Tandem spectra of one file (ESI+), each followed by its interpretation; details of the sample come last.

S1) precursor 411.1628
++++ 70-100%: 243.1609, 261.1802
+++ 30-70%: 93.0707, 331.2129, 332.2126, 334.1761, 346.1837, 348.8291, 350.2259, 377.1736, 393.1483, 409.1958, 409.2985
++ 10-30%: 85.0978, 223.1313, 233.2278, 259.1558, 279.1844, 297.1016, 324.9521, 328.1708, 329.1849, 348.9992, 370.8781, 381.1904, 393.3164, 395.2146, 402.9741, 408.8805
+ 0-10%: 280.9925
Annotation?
Losses from the precursor: H2S to 377.1736. Low-mass fragments fit 93.0707 C7H9+. No confident formula. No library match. Observed at 363 s.

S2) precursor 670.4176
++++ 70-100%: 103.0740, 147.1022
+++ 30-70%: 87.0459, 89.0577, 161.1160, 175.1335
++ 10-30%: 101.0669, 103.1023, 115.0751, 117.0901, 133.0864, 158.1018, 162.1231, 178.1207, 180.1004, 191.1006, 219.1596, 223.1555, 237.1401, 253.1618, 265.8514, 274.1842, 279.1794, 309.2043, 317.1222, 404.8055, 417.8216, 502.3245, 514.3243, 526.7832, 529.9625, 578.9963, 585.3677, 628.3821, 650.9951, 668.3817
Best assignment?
Low-mass fragments fit 87.0459 C4H7O2+. No confident formula. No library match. Observed at 326 s.

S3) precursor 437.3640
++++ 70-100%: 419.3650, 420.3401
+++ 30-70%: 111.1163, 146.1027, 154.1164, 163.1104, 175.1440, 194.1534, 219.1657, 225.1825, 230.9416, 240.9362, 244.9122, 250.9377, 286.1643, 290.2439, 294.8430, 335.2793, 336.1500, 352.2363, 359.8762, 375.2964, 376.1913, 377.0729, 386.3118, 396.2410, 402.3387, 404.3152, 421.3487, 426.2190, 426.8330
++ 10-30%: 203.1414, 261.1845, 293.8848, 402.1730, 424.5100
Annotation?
Losses from the precursor: NH3 to 420.3401. Low-mass fragments fit 111.1163 C8H15+. No confident formula. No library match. Observed at 357 s.

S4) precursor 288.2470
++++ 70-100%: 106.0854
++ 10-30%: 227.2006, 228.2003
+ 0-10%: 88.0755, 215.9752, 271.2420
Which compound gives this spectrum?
Low-mass fragments fit 88.0755 C4H10NO+. No confident formula. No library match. Observed at 313 s.

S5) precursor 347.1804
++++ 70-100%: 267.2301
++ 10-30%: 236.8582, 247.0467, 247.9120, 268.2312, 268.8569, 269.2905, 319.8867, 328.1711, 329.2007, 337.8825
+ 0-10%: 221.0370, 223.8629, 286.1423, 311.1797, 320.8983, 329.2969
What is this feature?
Best ion formula, uncertain: C18H28NaO5+. Another ion of the same compound would help confirm this. Some main peaks are unassigned, so the spectrum may be mixed. Observed at 364 s.

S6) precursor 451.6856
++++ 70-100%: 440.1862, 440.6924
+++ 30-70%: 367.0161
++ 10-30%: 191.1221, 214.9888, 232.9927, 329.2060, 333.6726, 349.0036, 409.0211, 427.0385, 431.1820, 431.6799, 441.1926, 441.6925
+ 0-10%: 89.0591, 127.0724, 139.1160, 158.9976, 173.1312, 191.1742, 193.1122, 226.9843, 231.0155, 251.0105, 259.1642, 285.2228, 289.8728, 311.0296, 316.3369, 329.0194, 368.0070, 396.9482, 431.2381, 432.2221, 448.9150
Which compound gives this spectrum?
Losses from the precursor: HF to 431.6799. Low-mass fragments fit 89.0591 C4H9O2+. No confident formula. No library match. Observed at 266 s.

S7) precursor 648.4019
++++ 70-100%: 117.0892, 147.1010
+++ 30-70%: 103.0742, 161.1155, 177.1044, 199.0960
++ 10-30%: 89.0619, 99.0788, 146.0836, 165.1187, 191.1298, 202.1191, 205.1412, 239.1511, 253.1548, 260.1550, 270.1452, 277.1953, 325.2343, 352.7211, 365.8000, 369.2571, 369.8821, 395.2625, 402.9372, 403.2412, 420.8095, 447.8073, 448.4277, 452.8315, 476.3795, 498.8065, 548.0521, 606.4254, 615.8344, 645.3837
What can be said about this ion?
Candidate ion formulas, none certain: C36H59NO7P+ 0.10. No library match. Observed at 326 s.

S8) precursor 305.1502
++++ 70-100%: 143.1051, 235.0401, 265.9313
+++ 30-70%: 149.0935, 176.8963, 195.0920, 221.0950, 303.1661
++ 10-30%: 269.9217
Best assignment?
Composition C19H22NaO2+; not identified further. Another ion of the same compound would help confirm this. Observed at 259 s.

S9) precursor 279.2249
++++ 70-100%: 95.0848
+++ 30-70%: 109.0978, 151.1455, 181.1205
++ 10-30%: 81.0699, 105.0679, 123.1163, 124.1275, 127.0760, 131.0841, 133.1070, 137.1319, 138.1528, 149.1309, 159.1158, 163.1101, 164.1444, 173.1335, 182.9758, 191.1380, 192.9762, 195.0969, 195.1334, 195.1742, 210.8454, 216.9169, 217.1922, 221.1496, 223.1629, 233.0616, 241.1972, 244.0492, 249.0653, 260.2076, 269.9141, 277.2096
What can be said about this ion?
Losses from the precursor: C4H8 to 223.1629. No confident formula. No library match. Observed at 355 s.

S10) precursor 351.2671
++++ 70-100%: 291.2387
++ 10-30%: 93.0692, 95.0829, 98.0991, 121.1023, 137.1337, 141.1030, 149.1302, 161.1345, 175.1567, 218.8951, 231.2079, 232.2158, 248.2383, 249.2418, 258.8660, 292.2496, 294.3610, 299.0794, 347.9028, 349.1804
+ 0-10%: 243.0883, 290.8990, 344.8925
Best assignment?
Low-mass fragments fit 137.1337 C10H17+, 121.1023 C9H13+. No confident formula. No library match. Observed at 322 s.

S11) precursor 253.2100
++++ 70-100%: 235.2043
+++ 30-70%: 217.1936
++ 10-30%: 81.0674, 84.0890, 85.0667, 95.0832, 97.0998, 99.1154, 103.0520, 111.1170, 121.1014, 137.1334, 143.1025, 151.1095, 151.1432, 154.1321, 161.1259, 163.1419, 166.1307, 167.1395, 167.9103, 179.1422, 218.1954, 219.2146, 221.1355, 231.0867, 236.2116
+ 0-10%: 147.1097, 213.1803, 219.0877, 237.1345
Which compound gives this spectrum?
Low-mass fragments fit 99.1154 C7H15+. No confident formula. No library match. Observed at 347 s.

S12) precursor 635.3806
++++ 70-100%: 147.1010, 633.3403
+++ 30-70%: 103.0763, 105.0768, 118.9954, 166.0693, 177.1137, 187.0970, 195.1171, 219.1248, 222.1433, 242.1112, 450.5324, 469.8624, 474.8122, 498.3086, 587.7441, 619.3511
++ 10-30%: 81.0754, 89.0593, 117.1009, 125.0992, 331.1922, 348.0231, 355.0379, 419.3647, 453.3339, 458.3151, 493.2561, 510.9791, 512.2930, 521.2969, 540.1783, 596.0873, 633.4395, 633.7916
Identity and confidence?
Low-mass fragments fit 117.1009 C5H13N2O+, 89.0593 C4H9O2+. Possible markers: 89.0593 (polyethylene glycol unit). No confident formula. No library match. Observed at 273 s.

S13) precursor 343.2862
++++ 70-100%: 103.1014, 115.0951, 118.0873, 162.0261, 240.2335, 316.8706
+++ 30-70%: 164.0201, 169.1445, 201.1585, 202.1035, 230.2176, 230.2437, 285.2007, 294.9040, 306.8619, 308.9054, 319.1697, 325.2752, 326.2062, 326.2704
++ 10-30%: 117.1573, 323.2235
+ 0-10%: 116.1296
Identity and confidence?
Losses from the precursor: H2O to 325.2752. Low-mass fragments fit 118.0873 C5H12NO2+. No confident formula. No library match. Observed at 297 s.

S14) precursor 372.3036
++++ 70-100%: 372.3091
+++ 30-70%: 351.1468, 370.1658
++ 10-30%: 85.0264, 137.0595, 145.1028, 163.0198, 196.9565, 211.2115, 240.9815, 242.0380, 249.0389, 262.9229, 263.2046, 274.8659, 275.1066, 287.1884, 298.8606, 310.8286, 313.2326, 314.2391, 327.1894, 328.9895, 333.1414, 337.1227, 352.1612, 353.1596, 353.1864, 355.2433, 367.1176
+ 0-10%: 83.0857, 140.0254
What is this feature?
Losses from the precursor: C3H9N to 313.2326. Low-mass fragments fit 83.0857 C6H11+. No confident formula. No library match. Observed at 334 s.

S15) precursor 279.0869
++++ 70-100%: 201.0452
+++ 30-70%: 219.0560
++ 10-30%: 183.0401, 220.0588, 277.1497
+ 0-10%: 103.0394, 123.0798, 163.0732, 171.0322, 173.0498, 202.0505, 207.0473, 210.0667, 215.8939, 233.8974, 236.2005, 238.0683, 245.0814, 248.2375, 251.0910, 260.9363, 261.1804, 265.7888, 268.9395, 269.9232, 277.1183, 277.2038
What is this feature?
Candidate ion formulas, none certain: C15H11N4O2+ 0.09. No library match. Observed at 270 s.

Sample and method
Organism or sample type: Homo sapiens
MS platform: maXis
Extract: ethanol-water 1:1
Clinical group: healthy
Material: facial skin swab
Method: C18 reverse phase, ESI positive, maXis
Project: Shiseido skin samples
Keywords: skin, beauty products
Accession: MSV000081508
